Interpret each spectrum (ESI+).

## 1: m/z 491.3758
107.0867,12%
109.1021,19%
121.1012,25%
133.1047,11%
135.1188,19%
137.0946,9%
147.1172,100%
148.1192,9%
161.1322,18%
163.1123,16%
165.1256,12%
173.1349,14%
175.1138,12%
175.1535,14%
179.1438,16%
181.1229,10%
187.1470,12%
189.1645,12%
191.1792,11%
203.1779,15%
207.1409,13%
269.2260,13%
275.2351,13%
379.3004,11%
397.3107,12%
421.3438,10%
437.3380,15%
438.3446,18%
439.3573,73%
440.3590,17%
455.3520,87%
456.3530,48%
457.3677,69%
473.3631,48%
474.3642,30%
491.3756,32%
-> Losses from the precursor: H2O to 473.3631, 2 H2O to 455.3520. Peaks explained: 473.3631 C30H49O4+, 455.3520 C30H47O3+, 147.1172 C11H15+, 109.1021 C8H13+. Likely formula C30H50O5 ([M+H]+, ion C30H51O5+). RT = 351 s

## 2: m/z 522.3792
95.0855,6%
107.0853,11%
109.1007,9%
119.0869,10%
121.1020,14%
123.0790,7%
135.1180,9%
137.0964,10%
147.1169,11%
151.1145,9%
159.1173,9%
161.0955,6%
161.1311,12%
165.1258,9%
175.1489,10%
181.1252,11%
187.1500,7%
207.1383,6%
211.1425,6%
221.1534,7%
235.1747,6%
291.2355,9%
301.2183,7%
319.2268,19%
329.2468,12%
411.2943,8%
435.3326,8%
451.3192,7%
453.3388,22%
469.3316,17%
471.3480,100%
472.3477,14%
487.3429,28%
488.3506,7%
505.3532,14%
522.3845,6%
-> Losses from the precursor: NH3 to 505.3532, H2O + NH3 to 487.3429. Likely formula C30H48O6 ([M+NH4]+, ion C30H52NO6+). A better scan would help confirm this. RT = 346 s

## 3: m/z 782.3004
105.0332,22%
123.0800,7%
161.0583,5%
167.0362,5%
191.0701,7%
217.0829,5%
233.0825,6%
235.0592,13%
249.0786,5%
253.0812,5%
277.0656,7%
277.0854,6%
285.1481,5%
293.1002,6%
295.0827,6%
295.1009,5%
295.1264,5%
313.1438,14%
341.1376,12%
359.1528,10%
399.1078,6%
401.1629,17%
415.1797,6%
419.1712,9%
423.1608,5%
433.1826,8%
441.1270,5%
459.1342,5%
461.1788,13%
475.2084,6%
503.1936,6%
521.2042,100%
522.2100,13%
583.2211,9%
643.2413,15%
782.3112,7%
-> Peaks explained: 521.2042 C26H33O11+, 105.0332 C7H5O+. Likely formula C40H44O15 ([M+NH4]+, ion C40H48NO15+). RT = 332 s

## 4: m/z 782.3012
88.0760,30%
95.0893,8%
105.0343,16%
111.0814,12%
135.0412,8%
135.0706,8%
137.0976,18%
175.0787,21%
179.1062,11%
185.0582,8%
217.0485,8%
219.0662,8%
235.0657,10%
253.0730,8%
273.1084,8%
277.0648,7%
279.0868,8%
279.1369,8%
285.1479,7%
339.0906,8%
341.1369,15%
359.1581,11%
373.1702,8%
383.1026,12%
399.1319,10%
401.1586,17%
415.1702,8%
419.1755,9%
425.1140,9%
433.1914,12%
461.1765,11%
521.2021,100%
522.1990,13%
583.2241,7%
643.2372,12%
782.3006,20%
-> Best ion formula, uncertain: C40H48NO15+. A better scan would help confirm this. RT = 355 s

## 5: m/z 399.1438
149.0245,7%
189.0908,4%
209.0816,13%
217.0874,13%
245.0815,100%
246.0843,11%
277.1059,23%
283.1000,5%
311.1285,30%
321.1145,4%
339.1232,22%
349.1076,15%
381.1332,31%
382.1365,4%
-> Losses from the precursor: H2O to 381.1332, C2H4O2 to 339.1232. Likely formula C22H22O7 ([M+H]+, ion C22H23O7+). RT = 358 s

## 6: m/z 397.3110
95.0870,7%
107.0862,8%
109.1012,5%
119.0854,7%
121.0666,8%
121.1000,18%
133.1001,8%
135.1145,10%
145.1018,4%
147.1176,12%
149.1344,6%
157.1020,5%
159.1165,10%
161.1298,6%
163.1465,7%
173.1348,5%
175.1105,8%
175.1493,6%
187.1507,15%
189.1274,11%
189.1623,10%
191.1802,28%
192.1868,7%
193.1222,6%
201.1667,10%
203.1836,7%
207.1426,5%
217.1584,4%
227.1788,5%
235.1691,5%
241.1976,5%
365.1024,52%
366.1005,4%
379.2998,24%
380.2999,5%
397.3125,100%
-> Losses from the precursor: H2O to 379.2998. Ion formula C27H41O2+; adduct and structure open. Class: Steroids and steroid derivatives. RT = 343 s

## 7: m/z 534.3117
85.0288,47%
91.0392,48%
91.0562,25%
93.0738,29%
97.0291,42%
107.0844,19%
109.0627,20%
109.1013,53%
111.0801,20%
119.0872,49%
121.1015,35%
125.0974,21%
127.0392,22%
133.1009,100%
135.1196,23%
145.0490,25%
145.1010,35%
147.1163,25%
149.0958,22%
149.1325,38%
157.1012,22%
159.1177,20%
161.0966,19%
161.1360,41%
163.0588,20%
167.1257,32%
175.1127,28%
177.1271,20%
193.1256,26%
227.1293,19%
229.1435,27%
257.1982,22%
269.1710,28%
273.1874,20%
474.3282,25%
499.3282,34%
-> By mass alone: 125.0974 C8H13O+, 85.0288 C4H5O2+. RT = 348 s

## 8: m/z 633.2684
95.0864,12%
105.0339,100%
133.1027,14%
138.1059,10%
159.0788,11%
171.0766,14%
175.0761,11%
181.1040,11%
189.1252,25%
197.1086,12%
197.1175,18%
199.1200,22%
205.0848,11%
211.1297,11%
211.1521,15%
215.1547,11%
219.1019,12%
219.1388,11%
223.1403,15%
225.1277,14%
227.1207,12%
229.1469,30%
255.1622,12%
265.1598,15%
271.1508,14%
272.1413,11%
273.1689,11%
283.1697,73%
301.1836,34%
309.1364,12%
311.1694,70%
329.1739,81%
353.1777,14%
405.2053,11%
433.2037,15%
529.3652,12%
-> Best ion formula, uncertain: C36H41O10+. RT = 352 s

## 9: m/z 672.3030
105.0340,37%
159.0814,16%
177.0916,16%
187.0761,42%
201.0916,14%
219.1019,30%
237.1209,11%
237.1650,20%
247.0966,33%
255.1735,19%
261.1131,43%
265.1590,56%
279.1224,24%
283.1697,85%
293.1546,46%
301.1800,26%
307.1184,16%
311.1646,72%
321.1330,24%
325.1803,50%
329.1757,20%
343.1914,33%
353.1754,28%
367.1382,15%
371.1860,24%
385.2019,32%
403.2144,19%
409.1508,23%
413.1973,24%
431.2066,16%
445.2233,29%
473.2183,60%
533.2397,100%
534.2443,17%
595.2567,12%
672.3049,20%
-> Assigned ions: 533.2397 C28H37O10+, 311.1646 C20H23O3+, 283.1697 C19H23O2+. [M+NH4]+ of C35H42O12; a weak lead is C=C1C(OC(C)=O)C(OC(C)=O)C(=O)C(C)(C)C=CC(C)C(=O)C2(OC(C)=O)CC(C)C(OC(C)=O)C2C1OC(=O)c1ccccc1 or something close to it. Class: Prenol lipids. RT = 357 s

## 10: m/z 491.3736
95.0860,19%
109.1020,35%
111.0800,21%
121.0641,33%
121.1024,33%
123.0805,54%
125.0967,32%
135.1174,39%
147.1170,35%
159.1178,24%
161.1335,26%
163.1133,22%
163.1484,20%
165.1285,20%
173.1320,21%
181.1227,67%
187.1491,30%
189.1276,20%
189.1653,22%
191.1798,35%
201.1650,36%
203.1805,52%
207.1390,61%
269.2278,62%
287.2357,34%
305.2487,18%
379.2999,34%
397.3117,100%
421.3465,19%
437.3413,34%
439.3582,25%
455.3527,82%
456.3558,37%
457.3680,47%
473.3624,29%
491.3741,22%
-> Losses from the precursor: H2O to 473.3624, 2 H2O to 455.3527, 3 H2O to 437.3413. Assigned ions: 455.3527 C30H47O3+, 397.3117 C27H41O2+, 181.1227 C11H17O2+. Likely formula C30H50O5 ([M+H]+, ion C30H51O5+). RT = 347 s

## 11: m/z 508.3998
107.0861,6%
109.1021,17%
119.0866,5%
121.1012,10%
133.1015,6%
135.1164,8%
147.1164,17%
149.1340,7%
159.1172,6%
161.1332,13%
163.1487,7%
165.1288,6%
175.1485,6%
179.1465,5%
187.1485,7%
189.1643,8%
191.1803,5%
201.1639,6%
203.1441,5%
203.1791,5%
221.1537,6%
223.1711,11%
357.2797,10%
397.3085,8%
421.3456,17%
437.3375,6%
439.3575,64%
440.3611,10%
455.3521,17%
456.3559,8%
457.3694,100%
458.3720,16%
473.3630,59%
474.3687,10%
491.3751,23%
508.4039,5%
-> Losses from the precursor: NH3 to 491.3751, H2O + NH3 to 473.3630. Fragment formulas: 491.3751 C30H51O5+, 473.3630 C30H49O4+, 455.3521 C30H47O3+. Likely formula C30H50O5 ([M+NH4]+, ion C30H54NO5+). RT = 353 s

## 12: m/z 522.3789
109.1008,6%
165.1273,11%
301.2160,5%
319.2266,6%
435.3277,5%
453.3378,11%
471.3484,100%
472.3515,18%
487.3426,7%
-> Likely formula C30H48O6 ([M+NH4]+, ion C30H52NO6+). RT = 343 s

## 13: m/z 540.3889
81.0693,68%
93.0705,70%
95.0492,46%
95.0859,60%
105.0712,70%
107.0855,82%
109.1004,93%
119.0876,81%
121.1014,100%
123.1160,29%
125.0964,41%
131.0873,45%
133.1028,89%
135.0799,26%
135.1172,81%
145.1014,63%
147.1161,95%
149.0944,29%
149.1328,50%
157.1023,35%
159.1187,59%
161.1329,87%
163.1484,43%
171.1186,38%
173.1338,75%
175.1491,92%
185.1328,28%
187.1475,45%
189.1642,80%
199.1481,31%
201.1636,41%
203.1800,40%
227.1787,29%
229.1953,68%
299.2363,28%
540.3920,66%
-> Best ion formula, uncertain: C30H54NO7+. RT = 344 s

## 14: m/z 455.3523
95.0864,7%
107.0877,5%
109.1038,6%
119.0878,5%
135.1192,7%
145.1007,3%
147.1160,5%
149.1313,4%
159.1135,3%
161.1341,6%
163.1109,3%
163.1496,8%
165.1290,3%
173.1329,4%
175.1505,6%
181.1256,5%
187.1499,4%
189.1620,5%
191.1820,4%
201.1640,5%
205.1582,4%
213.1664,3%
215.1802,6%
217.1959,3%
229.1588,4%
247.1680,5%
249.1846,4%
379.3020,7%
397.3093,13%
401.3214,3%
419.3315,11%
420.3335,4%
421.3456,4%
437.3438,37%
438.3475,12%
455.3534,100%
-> Losses from the precursor: H2O to 437.3438, 2 H2O to 419.3315. Fragments: 437.3438 C30H45O2+, 419.3315 C30H43O+, 397.3093 C27H41O2+, 163.1496 C12H19+. Likely formula C30H46O3 ([M+H]+, ion C30H47O3+). RT = 342 s

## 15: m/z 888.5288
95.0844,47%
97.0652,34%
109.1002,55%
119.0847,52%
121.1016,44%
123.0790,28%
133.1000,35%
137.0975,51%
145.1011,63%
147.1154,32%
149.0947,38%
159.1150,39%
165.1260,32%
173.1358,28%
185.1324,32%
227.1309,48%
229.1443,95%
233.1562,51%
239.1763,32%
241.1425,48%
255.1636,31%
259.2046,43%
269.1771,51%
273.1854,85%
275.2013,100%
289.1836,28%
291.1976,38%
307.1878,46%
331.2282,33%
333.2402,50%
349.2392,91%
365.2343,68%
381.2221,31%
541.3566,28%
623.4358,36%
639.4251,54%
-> By mass alone: 137.0975 C9H13O+. RT = 345 s

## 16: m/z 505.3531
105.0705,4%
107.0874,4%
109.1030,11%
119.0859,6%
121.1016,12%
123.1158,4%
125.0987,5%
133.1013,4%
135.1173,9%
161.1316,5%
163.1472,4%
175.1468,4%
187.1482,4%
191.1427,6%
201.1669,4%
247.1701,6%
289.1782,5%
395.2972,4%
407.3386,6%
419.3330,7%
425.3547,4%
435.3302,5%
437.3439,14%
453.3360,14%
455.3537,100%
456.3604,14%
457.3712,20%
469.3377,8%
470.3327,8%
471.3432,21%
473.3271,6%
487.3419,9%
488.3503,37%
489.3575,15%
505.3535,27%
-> Fragment formulas: 487.3419 C30H47O5+, 473.3271 C29H45O5+, 247.1701 C16H23O2+, 191.1427 C13H19O+, 135.1173 C10H15+, 119.0859 C9H11+. Best ion formula, uncertain: C30H49O6+. RT = 331 s

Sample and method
Species: Euphorbia cyparissias
Acquired on: Maxis II q-TOF
Preparation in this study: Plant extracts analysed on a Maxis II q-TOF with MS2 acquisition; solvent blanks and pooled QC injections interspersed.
Title: Various plant parts
Accession: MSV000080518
